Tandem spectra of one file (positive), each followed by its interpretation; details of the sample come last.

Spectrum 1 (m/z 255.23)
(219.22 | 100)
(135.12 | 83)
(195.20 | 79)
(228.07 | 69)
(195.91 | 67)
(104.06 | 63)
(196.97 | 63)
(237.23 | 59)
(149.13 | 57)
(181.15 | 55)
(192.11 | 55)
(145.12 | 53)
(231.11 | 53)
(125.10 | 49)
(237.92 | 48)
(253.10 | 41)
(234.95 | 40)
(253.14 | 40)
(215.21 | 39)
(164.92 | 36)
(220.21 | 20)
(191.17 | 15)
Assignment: Ion formula probably C16H31O2+. A better scan would help confirm this. Retention 1.4 min.

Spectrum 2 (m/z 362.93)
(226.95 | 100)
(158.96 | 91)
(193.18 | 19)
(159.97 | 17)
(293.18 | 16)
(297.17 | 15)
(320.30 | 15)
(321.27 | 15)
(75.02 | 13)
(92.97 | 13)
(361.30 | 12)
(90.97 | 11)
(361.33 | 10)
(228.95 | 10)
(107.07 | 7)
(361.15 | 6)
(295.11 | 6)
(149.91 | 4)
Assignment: Likely inorganic or metal-containing ion. A better scan would help confirm this. Confidence 0.60. Retention 9.3 min.

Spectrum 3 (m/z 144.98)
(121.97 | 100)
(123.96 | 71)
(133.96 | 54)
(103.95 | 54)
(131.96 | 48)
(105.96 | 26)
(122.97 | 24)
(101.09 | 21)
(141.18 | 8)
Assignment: Likely inorganic or metal-containing ion. Confidence 0.80. Retention 8.0 min.

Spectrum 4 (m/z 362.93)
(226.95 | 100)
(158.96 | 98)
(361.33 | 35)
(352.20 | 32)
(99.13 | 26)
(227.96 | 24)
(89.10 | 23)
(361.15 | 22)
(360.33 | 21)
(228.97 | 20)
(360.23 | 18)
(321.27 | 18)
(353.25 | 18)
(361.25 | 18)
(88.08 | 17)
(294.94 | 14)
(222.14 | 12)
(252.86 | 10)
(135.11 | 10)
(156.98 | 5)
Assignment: Likely inorganic or metal-containing ion. A better scan would help confirm this. Confidence 0.74. Retention 9.4 min.

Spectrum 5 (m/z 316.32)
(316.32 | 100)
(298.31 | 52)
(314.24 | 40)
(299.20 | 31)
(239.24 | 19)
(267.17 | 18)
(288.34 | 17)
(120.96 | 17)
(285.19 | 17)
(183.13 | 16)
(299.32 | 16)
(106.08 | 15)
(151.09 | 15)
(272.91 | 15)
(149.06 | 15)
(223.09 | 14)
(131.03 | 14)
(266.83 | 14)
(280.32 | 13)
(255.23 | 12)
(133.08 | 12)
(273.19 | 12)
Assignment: Ion formula probably C19H42NO2+. A better scan would help confirm this. Retention 6.1 min.

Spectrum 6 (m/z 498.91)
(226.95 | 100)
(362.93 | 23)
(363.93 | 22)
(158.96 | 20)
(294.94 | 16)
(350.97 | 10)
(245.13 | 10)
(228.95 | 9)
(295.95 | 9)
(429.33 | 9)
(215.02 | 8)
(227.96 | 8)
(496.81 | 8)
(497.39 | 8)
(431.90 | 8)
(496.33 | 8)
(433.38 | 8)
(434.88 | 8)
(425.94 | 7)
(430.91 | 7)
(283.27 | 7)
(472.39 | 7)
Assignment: Likely inorganic or metal-containing ion. Confidence 0.65. Retention 9.5 min.

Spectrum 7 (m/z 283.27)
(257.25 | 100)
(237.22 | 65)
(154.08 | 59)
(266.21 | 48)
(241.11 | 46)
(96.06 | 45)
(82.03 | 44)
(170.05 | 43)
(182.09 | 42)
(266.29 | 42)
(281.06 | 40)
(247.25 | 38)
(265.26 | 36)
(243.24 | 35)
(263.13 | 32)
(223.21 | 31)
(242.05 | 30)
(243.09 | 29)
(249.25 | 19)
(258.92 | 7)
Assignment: Ion formula probably C18H35O2+. A better scan would help confirm this. Retention 1.0 min.

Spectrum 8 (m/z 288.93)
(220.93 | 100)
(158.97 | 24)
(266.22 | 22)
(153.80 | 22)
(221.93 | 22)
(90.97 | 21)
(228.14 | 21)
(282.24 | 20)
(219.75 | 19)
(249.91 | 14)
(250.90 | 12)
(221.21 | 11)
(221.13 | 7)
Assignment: Likely inorganic or metal-containing ion. Confidence 0.65. Retention 10.0 min.

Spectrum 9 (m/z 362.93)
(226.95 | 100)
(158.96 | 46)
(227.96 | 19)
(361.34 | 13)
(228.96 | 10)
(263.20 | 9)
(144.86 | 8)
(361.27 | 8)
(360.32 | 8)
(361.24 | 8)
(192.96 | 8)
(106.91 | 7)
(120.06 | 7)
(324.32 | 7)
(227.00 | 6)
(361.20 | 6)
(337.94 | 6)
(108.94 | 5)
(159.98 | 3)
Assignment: Likely inorganic or metal-containing ion. Confidence 0.65. Retention 9.9 min.

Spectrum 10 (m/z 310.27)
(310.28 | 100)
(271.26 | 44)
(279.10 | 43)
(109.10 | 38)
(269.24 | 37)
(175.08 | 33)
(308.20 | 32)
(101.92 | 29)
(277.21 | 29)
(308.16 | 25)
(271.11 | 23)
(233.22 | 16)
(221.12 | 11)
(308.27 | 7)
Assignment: Ion formula probably C19H36NO2+. Retention 5.0 min.

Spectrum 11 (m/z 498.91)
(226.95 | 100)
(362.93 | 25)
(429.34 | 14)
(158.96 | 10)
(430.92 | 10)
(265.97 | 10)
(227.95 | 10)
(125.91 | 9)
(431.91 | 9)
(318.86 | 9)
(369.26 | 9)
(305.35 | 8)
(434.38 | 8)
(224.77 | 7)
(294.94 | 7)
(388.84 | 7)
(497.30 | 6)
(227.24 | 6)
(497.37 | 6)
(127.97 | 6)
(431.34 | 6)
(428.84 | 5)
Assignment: Likely inorganic or metal-containing ion. Confidence 0.65. Retention 9.5 min.

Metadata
Organism: Homo sapiens
Acquired on: maXis
Preparation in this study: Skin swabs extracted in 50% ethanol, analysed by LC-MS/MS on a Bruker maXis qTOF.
Material: facial skin swab
Time: day 4
Title: 3D molecular analysis of skin surface Time Course -man-Face. MS/MS Data
MassIVE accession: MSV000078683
